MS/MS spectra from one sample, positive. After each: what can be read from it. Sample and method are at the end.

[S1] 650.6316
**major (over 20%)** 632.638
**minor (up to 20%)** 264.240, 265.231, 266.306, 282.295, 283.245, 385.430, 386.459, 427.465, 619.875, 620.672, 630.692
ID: Likely inorganic or metal-containing ion. (p = 0.80). RT 62.9 min.

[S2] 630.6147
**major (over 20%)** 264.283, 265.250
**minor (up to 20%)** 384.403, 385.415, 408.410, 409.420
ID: Tentative composition C42H80NO2+. A better scan would help confirm this. RT 63.0 min.

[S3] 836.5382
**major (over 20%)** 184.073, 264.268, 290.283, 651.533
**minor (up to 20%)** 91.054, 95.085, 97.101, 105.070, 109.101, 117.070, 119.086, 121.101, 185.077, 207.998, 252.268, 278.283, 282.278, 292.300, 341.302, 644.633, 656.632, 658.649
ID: Probably PS 40:6, C46H78NO10P, as [M+H]+. (p = 0.80). RT 63.0 min.
Peak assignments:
  95.085: C7H11+
  109.101: C8H13+
  184.073: C5H15NO4P+
  252.268: C17H34N+
  264.268: C18H34N+
  278.283: C19H36N+
  282.278: C18H36NO+
  290.283: C20H36N+
  292.300: C20H38N+

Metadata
Organism or sample type: Mus musculus
MS platform: LTQ Orbitrap Velos
Preparation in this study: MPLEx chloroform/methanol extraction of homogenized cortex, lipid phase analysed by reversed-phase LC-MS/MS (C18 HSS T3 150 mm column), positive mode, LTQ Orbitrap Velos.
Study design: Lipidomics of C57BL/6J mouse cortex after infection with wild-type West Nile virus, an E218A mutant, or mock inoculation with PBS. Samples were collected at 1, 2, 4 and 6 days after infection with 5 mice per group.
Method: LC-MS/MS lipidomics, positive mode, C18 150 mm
Treatment: West Nile virus E218A mutant
Time: 1 days
Strain: C57BL/6J
Material: brain cortex
Extract: MPLEx chloroform/methanol, lipid phase
Data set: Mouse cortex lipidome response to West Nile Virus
